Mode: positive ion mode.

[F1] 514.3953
strong (>30%): 496.3483 496.3859 [C26H50N5O4+ (loss of H2O)]
medium (5-30%): 337.2126 354.2375 [C18H32N3O4+ (loss of C8H20N2O)] 366.3225 [C20H40N5O+ (loss of C6H12O4)] 370.2331 [C18H32N3O5+ (loss of C8H20N2)] 370.3062 [C20H40N3O3+ (loss of C6H12N2O2)] 371.3396 397.2442 401.1775 451.3282 [C24H43N4O4+ (loss of C2H9NO)] 462.8881 469.3384 [C24H45N4O5+ (loss of C2H7N)] 496.1367 496.3204 497.2760 497.3661 514.3970 [C26H52N5O5+ precursor]
Call: Ion formula probably C26H52N5O5+. Estimated probability 0.57. RT = 12.8 min

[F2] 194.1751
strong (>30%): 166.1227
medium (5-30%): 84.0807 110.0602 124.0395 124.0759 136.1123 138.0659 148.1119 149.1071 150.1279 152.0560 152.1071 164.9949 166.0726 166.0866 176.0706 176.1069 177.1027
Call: No annotation. RT = 12.9 min

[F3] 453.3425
strong (>30%): 435.3329 [C24H43N4O3+ (loss of H2O)] 453.3434 [C24H45N4O4+ precursor]
medium (5-30%): 209.1649 [C12H21N2O+] 226.1914 [C12H24N3O+] 336.2281 [C18H30N3O3+ (loss of C6H15NO)]
Call: [M+H]+ of C24H44N4O4; best candidate, uncertain: O=C1CCCCC(=O)NCCCCCCNC(=O)CCCCC(=O)NCCCCCCN1. Estimated probability 0.64. RT = 13.0 min.
Ranked candidates for C24H44N4O4 [M+H]+: O=C1CCCCC(=O)NCCCCCCNC(=O)CCCCC(=O)NCCCCCCN1, p=0.64; O=C1CCCCCNC(=O)CCCCCNC(=O)CCCCCNC(=O)CCCCCN1, p=0.08; other, p=0.28

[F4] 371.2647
strong (>30%): 337.2121 354.2386 [C18H32N3O4+ (loss of NH3)]
medium (5-30%): 244.2020 [C12H26N3O2+ (loss of C6H9NO2)] 336.2282 [C18H30N3O3+ (loss of H2O + NH3)] 353.2550 [C18H33N4O3+ (loss of H2O)]
weak (<5%): 227.1754 [C12H23N2O2+ (loss of C6H12N2O2)]
Call: [M+H]+ of C18H34N4O4; a weak lead is N'-[6-[(6-amino-6-oxohexanoyl)amino]hexyl]hexanediamide, NC(=O)CCCCC(=O)NCCCCCCNC(=O)CCCCC(N)=O or something close to it. Estimated probability 0.50. RT = 13.0 min.
Ranked candidates for C18H34N4O4 [M+H]+: N'-[6-[(6-amino-6-oxohexanoyl)amino]hexyl]hexanediamide, NC(=O)CCCCC(=O)NCCCCCCNC(=O)CCCCC(N)=O, p=0.39; other, p=0.61

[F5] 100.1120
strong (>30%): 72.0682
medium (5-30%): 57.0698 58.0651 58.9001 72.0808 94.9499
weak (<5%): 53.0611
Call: Ion C6H14N+, likely [M+H]+ of C6H13N; structure open. Some main peaks are unassigned, so the spectrum may be mixed. RT = 13.0 min

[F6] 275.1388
strong (>30%): 178.0863 [C10H12NO2+ (loss of C5H7NO)] 201.1387 [C13H17N2+ (loss of C2H2O3)] 229.1336 [C14H17N2O+ (loss of CH2O2)]
medium (5-30%): 132.0808 [C9H10N+ (loss of C6H9NO3)] 230.1387 243.1421 257.1126 257.1285 [C15H17N2O2+ (loss of H2O)] 257.1495 258.1337
weak (<5%): 240.1234
Call: Ion C15H19N2O3+, likely [M+H]+ of C15H18N2O3; structure open. Estimated probability 0.88. RT = 13.1 min

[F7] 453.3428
strong (>30%): 435.3329 [C24H43N4O3+ (loss of H2O)]
medium (5-30%): 209.1649 [C12H21N2O+] 336.2280 [C18H30N3O3+ (loss of C6H15NO)] 453.3436 [C24H45N4O4+ precursor]
weak (<5%): 226.1914 [C12H24N3O+] 434.3207
Call: [M+H]+ of C24H44N4O4; best candidate, uncertain: O=C1CCCCC(=O)NCCCCCCNC(=O)CCCCC(=O)NCCCCCCN1. Estimated probability 0.64. RT = 13.5 min.
Ranked candidates for C24H44N4O4 [M+H]+: O=C1CCCCC(=O)NCCCCCCNC(=O)CCCCC(=O)NCCCCCCN1, p=0.64; O=C1CCCCCNC(=O)CCCCCNC(=O)CCCCCNC(=O)CCCCCN1, p=0.08; other, p=0.28

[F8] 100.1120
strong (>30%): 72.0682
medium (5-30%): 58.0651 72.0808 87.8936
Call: Ion C6H14N+, likely [M+H]+ of C6H13N; structure open. Some main peaks are unassigned, so the spectrum may be mixed. RT = 13.6 min

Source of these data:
Source given for the study: environmental samples
Acquired on: LTQ Orbitrap Velos Pro
Study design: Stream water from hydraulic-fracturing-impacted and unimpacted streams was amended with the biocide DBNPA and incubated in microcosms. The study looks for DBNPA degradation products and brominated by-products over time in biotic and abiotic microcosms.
Health: hydraulic fracturing unimpacted
Time: day 0
Microcosm type: abiotic
Treatment: DBNPA biocide
Material: stream water
Setting: West Elk stream
Project: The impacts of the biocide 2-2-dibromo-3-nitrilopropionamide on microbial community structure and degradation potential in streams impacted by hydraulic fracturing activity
